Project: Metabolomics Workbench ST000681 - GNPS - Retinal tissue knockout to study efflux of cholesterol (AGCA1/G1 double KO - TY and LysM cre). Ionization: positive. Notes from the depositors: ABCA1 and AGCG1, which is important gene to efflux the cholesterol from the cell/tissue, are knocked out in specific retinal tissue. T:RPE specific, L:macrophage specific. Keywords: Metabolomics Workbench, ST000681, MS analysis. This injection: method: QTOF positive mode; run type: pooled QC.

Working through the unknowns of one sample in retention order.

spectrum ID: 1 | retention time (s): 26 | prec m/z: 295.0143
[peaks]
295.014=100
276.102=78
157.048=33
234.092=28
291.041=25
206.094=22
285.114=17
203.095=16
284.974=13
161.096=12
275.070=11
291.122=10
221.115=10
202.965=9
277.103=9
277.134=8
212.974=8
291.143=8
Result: Reads as inorganic or metal-containing ion. This scan alone may not settle the call.

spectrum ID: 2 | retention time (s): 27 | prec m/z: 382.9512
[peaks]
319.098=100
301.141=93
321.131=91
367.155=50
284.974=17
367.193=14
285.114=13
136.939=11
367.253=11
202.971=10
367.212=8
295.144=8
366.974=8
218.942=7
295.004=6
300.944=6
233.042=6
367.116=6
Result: Reads as inorganic or metal-containing ion. This scan alone may not settle the call.

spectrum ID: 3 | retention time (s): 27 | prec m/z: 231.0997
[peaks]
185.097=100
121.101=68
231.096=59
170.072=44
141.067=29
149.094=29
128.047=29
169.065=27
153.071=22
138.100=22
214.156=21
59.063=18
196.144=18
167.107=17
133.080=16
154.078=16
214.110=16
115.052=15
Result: By mass alone: 167.107 C10H15O2+, 121.101 C9H13+.

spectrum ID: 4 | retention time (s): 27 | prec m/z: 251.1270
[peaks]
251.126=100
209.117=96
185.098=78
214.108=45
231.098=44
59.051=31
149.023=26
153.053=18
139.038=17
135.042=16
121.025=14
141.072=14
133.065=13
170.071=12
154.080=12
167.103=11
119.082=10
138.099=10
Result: Best ion formula, uncertain: C12H20NaO4+. This spectrum alone may not be enough to confirm it.

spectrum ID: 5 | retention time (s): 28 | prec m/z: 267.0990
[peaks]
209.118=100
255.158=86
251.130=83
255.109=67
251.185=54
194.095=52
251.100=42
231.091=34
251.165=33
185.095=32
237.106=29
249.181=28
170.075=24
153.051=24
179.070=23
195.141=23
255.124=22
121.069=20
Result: Unassigned.

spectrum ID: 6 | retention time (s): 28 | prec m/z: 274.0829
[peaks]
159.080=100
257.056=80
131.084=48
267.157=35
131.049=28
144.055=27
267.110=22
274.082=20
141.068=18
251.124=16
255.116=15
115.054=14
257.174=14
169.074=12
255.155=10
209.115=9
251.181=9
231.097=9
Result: Neutral losses: NH3 to 257.056. By mass alone: 144.055 C8H6N3+, 115.054 C9H7+.

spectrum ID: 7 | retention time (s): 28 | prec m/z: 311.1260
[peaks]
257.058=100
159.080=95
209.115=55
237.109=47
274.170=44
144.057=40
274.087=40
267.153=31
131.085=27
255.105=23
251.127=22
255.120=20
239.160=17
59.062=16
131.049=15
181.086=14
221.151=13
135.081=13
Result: By mass alone: 135.081 C9H11O+, 131.085 C10H11+.

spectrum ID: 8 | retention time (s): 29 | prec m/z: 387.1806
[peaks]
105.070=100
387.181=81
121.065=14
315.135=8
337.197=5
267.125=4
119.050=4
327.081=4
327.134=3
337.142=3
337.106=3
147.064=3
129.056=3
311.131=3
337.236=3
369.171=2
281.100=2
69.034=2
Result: Tentatively Cc1ccc(C2OC3COC(c4ccc(C)cc4)OC3C(C(O)CO)O2)cc1 (C22H26O6, [M+H]+).
Peak assignments: 105.070 C8H9+; 119.050 C8H7O+; 121.065 C8H9O+; 387.181 C22H27O6+ (precursor)
Possible structures for C22H26O6 [M+H]+ (probability): Cc1ccc(C2OC3COC(c4ccc(C)cc4)OC3C(C(O)CO)O2)cc1: 0.62; Cc1ccccc1C1OC2COC(c3ccccc3C)OC2C(C(O)CO)O1: 0.03; not listed: 0.35

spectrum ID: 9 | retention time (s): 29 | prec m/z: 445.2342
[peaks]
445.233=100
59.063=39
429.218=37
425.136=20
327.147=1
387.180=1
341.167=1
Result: The ion is C24H33N2O6+. Another ion of the same compound would help confirm this.

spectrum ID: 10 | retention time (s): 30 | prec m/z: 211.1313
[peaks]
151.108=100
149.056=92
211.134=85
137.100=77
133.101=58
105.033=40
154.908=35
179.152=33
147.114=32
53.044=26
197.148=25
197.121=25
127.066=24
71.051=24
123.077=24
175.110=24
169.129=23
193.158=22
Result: Neutral losses: 2 H2O to 175.110. By mass alone: 133.101 C10H13+.

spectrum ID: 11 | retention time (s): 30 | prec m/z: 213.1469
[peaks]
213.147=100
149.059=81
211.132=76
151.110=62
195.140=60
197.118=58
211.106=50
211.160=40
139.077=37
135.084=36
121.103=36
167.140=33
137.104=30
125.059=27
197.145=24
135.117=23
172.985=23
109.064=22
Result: By mass alone: 135.117 C10H15+.

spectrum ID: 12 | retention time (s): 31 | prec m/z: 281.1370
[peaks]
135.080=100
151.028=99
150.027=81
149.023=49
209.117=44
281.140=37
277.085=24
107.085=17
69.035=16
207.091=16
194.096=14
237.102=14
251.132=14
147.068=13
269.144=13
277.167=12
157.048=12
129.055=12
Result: Best ion formula, uncertain: C15H21O5+. Some main peaks are unassigned, so the spectrum may be mixed.

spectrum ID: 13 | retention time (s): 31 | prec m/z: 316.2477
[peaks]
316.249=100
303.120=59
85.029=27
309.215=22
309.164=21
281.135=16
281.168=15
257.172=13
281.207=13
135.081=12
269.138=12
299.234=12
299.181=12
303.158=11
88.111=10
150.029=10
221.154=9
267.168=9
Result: By mass alone: 88.111 C5H14N+.

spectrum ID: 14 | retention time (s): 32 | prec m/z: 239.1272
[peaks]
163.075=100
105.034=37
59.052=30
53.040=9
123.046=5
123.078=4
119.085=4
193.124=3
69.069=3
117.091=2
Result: Ion C13H19O4+, likely [M+H]+ of C13H18O4; structure open. Likely class: Benzene and substituted derivatives. This scan alone may not settle the call.
Peak assignments: 119.085 C9H11+; 163.075 C10H11O2+
Possible structures for C13H18O4 [M+H]+ (probability): 1-(2-hydroxypropoxy)propan-2-yl benzoate, CC(O)COCC(C)OC(=O)c1ccccc1: 0.16; 1-(1-hydroxypropan-2-yloxy)propan-2-yl benzoate, CC(CO)OCC(C)OC(=O)c1ccccc1: 0.05; 2-(2-hydroxypropoxy)propyl benzoate, CC(O)COC(C)COC(=O)c1ccccc1: 0.03; 3-(3-hydroxypropoxy)propyl benzoate, O=C(OCCCOCCCO)c1ccccc1: 0.03; not listed: 0.73

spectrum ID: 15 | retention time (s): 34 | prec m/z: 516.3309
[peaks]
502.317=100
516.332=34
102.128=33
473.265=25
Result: By mass alone: 102.128 C6H16N+. Ranked ion formulas (unconfirmed): C30H46NO6+, score 0.16.

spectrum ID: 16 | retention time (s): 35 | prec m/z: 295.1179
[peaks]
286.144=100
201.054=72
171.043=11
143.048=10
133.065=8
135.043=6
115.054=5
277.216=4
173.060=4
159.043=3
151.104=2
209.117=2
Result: Best ion formula, uncertain: C15H19O6+. This scan alone may not settle the call. Some main peaks are unassigned, so the spectrum may be mixed.

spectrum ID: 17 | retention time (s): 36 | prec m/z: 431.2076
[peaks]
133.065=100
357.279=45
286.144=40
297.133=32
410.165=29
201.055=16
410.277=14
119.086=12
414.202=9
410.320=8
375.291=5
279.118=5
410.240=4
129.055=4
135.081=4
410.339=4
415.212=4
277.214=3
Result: Ion C24H31O7+, likely [M+H]+ of C24H30O7; structure open. This scan alone may not settle the call.
Peak assignments: 119.086 C9H11+; 129.055 C6H9O3+; 133.065 C9H9O+; 201.055 C12H9O3+; 297.133 C15H21O6+

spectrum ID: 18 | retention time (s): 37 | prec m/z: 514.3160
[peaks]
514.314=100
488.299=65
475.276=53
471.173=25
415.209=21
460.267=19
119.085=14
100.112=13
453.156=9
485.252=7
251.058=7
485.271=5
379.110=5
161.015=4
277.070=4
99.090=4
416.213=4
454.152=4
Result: By mass alone: 119.085 C9H11+, 100.112 C6H14N+.

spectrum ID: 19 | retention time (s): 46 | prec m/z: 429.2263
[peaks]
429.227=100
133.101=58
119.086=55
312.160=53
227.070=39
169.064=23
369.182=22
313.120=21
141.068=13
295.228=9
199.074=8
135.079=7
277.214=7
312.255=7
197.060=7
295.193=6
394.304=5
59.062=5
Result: By mass alone: 133.101 C10H13+, 119.086 C9H11+.

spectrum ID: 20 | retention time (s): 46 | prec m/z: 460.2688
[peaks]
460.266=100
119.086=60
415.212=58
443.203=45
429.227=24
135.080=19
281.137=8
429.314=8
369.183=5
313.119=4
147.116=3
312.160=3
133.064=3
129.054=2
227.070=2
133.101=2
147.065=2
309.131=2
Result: Best ion formula, uncertain: C26H38NO6+.
Peak assignments: 119.086 C9H11+; 133.064 C9H9O+; 135.080 C9H11O+; 281.137 C15H21O5+; 312.160 C19H22NO3+; 415.212 C24H31O6+; 429.227 C25H33O6+; 460.266 C26H38NO6+ (precursor)

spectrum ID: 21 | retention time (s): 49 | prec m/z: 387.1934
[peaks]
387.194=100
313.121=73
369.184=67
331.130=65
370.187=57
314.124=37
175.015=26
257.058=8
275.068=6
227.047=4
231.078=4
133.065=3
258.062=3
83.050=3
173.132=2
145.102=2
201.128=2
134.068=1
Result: Best ion formula, uncertain: C19H32O6P+.
Peak assignments: 133.065 C9H9O+; 175.015 C6H8O4P+; 227.047 C10H12O4P+; 231.078 C10H16O4P+; 257.058 C11H14O5P+; 275.068 C11H16O6P+; 313.121 C15H22O5P+; 331.130 C15H24O6P+; 369.184 C19H30O5P+; 387.194 C19H32O6P+ (precursor)
Possible structures for C19H31O6P [M+H]+ (probability): CC(C)(C)c1ccc(OP2(=O)OCC(CO)(CO)CO2)c(C(C)(C)C)c1 (in silico): 0.14; not listed: 0.86

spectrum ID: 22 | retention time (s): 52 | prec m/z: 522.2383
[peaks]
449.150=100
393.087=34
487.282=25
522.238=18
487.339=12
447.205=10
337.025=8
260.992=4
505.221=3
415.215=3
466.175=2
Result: Neutral losses: C2H5NO2 to 447.205. Ranked ion formulas (unconfirmed): C23H42NO8P2+, score 0.09.

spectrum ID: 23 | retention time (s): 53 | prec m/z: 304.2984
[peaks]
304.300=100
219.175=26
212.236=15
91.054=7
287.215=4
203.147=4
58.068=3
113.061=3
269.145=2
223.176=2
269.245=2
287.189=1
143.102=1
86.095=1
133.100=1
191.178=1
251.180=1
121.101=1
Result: Best ion formula, uncertain: C21H38N+. This scan alone may not settle the call.

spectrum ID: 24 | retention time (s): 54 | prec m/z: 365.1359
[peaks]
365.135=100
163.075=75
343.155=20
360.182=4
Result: Likely Di(propylene glycol) dibenzoate, CC(COCC(C)OC(=O)c1ccccc1)OC(=O)c1ccccc1 (C20H22O5, [M+Na]+). Another ion of the same compound would help confirm this.
Peak assignments: 163.075 C10H11O2+ from *CC(C)OC(=O)c1ccccc1; 365.135 C20H22NaO5+ (precursor)

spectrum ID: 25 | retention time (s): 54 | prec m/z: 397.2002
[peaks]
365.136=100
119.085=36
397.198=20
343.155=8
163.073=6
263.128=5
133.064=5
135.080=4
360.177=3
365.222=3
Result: Best ion formula, uncertain: C24H29O5+. This scan alone may not settle the call. Some main peaks are unassigned, so the spectrum may be mixed.
